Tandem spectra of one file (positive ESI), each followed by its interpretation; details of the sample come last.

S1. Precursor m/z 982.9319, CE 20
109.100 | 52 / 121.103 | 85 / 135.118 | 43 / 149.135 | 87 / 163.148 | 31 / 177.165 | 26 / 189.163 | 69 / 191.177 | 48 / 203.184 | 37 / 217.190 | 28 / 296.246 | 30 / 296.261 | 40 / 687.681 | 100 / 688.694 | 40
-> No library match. Formula: undetermined. By mass alone: 135.118 C10H15+. Elutes at 11.2 min.

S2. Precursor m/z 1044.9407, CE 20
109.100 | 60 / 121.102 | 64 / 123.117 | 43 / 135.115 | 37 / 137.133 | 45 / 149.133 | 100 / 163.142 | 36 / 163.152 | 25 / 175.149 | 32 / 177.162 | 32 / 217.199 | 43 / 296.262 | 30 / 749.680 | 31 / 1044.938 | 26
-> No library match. Formula: undetermined. By mass alone: 149.133 C11H17+, 137.133 C10H17+. Elutes at 10.9 min.

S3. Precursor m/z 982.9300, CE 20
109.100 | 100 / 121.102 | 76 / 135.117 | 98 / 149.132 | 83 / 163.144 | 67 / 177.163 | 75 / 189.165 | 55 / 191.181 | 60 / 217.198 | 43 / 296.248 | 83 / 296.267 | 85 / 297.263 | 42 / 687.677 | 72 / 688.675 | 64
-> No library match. Formula: undetermined. Elutes at 11.2 min.

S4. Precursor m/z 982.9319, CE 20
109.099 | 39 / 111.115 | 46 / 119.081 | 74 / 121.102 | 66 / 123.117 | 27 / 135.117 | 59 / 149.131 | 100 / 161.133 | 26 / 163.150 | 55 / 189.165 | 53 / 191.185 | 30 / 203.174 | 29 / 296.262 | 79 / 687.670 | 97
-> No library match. Formula: undetermined. By mass alone: 163.150 C12H19+, 135.117 C10H15+, 123.117 C9H15+, 111.115 C8H15+. Elutes at 11.2 min.

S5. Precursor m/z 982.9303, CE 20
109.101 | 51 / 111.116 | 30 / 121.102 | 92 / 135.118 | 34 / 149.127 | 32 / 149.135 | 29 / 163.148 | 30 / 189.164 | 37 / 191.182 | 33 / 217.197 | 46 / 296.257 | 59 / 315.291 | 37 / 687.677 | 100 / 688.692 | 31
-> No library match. Formula: undetermined. By mass alone: 149.127 C6H17N2O2+, 135.118 C10H15+, 111.116 C8H15+. Elutes at 11.2 min.

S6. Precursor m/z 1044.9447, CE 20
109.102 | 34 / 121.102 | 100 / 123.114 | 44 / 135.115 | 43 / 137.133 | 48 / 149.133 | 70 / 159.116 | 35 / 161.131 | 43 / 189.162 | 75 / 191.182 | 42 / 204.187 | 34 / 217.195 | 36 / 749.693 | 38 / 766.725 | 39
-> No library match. Formula: undetermined. By mass alone: 109.102 C8H13+. Elutes at 10.9 min.

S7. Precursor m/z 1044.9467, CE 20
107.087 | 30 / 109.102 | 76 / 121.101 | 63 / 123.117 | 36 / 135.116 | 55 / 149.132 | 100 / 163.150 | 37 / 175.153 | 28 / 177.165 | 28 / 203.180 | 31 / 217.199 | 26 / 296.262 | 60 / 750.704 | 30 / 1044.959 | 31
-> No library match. Formula: undetermined. By mass alone: 163.150 C12H19+, 123.117 C9H15+, 109.102 C8H13+, 107.087 C8H11+. Elutes at 10.9 min.

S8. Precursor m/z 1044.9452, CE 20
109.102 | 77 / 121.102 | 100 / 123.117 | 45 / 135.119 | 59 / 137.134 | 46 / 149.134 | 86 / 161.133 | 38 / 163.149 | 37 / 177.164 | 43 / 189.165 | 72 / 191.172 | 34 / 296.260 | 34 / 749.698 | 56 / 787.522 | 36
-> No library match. Formula: undetermined. By mass alone: 163.149 C12H19+, 149.134 C11H17+, 137.134 C10H17+, 109.102 C8H13+. Elutes at 10.9 min.

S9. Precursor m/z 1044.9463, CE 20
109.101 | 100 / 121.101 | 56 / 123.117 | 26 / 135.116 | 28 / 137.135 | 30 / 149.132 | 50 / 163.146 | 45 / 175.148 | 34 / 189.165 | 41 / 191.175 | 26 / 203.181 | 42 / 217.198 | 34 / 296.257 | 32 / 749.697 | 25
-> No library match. Formula: undetermined. By mass alone: 123.117 C9H15+. Elutes at 10.9 min.

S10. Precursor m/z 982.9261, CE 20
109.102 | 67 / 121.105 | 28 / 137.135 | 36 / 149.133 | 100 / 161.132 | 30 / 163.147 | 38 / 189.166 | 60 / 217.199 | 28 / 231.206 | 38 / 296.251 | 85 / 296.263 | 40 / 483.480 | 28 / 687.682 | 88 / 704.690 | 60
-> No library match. Formula: undetermined. By mass alone: 149.133 C11H17+, 109.102 C8H13+. Elutes at 11.2 min.

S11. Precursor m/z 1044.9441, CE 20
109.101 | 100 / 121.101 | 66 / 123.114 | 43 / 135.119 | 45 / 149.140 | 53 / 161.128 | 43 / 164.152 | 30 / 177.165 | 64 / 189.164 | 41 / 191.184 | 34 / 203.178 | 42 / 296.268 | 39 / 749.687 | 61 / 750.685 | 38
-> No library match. Formula: undetermined. By mass alone: 149.140 C5H17N4O+, 135.119 C10H15+. Elutes at 10.8 min.

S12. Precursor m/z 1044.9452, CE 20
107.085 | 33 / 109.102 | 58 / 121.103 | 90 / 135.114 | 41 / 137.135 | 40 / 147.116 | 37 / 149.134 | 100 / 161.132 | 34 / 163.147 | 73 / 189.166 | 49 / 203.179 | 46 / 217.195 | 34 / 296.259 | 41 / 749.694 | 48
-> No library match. Formula: undetermined. By mass alone: 149.134 C11H17+, 109.102 C8H13+. Elutes at 10.9 min.

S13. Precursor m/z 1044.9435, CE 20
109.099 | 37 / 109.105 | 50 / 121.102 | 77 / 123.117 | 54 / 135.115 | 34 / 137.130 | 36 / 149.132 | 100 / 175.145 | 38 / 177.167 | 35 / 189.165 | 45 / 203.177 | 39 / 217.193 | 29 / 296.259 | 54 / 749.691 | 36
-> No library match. Formula: undetermined. By mass alone: 123.117 C9H15+. Elutes at 10.9 min.

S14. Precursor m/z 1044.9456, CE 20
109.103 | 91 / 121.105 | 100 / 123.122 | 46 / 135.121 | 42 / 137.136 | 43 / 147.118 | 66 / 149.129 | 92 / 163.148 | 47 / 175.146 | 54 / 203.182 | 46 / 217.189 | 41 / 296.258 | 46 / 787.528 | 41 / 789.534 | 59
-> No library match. Formula: undetermined. By mass alone: 109.103 C8H13+. Elutes at 10.9 min.

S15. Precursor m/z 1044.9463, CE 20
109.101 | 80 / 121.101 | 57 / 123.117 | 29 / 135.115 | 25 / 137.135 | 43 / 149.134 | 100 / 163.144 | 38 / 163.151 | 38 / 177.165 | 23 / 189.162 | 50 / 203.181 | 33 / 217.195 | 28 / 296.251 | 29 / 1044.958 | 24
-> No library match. Formula: undetermined. By mass alone: 149.134 C11H17+, 123.117 C9H15+. Elutes at 10.9 min.

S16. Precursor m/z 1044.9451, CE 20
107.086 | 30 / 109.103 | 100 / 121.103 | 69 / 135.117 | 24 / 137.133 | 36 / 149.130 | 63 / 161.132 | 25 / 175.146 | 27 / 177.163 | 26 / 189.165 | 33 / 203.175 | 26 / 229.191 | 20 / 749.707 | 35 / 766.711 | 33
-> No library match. Formula: undetermined. By mass alone: 109.103 C8H13+. Elutes at 10.8 min.

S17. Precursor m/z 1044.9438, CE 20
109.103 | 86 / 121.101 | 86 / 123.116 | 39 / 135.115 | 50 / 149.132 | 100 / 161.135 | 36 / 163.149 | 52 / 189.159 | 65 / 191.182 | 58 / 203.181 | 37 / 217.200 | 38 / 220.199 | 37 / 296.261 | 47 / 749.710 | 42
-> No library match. Formula: undetermined. By mass alone: 163.149 C12H19+, 109.103 C8H13+. Elutes at 10.9 min.

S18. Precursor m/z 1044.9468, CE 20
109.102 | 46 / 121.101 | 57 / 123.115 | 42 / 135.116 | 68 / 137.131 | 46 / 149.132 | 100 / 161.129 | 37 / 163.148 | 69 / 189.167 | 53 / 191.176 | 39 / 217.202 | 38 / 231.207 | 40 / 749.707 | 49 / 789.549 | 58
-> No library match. Formula: undetermined. By mass alone: 109.102 C8H13+. Elutes at 10.9 min.

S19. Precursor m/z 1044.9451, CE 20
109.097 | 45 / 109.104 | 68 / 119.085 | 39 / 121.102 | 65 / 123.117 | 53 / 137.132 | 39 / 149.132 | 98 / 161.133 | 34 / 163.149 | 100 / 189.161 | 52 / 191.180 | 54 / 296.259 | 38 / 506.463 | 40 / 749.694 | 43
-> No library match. Formula: undetermined. By mass alone: 163.149 C12H19+. Elutes at 10.8 min.

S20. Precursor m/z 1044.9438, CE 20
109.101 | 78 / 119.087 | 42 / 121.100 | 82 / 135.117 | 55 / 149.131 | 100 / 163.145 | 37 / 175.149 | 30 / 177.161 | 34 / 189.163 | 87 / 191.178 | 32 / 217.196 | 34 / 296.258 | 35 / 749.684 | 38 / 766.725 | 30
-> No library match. Formula: undetermined. Elutes at 10.9 min.

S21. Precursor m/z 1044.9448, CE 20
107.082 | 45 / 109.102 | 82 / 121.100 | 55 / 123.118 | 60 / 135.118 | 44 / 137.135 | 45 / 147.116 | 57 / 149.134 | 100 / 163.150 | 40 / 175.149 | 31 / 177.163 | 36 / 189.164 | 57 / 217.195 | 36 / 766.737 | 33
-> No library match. Formula: undetermined. By mass alone: 149.134 C11H17+, 135.118 C10H15+, 123.118 C9H15+, 109.102 C8H13+. Elutes at 10.9 min.

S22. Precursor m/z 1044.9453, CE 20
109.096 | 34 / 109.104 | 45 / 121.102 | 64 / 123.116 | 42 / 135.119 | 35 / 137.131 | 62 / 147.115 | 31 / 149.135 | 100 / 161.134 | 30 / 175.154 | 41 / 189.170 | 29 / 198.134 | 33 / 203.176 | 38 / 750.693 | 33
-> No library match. Formula: undetermined. By mass alone: 135.119 C10H15+. Elutes at 10.8 min.

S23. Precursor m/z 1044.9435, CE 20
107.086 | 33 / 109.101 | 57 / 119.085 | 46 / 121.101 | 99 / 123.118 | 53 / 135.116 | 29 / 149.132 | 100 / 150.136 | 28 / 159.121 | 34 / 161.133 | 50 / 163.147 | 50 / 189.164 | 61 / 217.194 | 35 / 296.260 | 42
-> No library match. Formula: undetermined. By mass alone: 123.118 C9H15+, 107.086 C8H11+. Elutes at 10.9 min.

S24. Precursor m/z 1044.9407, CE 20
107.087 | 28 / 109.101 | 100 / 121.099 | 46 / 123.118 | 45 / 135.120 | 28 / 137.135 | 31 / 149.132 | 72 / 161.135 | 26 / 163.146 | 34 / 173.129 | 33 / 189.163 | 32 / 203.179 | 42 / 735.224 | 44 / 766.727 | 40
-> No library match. Formula: undetermined. By mass alone: 123.118 C9H15+, 107.087 C8H11+. Elutes at 10.9 min.

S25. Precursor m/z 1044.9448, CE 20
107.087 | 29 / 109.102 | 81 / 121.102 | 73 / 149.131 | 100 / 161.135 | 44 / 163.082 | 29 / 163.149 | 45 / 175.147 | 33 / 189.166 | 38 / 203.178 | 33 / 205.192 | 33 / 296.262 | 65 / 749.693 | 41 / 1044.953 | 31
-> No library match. Formula: undetermined. By mass alone: 163.149 C12H19+, 109.102 C8H13+, 107.087 C8H11+. Elutes at 10.9 min.

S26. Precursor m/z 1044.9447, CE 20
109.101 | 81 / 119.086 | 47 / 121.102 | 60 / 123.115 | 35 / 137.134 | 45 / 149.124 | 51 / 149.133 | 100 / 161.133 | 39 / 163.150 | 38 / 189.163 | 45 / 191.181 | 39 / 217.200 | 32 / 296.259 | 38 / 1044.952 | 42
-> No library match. Formula: undetermined. By mass alone: 163.150 C12H19+, 137.134 C10H17+, 119.086 C9H11+. Elutes at 10.9 min.

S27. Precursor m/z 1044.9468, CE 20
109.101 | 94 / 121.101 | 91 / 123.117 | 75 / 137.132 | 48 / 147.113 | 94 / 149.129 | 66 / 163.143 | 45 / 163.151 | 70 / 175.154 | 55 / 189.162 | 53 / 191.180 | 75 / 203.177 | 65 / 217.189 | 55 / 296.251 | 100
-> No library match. Formula: undetermined. Elutes at 10.9 min.

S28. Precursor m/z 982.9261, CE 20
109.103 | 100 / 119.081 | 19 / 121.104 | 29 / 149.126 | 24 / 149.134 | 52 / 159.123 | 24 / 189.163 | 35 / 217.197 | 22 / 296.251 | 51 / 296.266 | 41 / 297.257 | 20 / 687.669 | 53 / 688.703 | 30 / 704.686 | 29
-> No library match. Formula: undetermined. By mass alone: 149.134 C11H17+. Elutes at 11.2 min.

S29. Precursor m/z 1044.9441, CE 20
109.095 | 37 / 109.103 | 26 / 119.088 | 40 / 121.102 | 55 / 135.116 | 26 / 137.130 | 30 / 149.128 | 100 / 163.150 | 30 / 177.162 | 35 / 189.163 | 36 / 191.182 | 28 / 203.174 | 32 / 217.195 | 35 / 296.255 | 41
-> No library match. Formula: undetermined. By mass alone: 109.103 C8H13+. Elutes at 10.8 min.

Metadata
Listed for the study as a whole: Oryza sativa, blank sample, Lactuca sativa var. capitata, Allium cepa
Acquired on: Waters Xevo G2 Q-Tof
Run details: tissue: leaf, stem; organism: Cucurbita pepo var. melopepo; growth med: soil (promix and vermiculite)
Title: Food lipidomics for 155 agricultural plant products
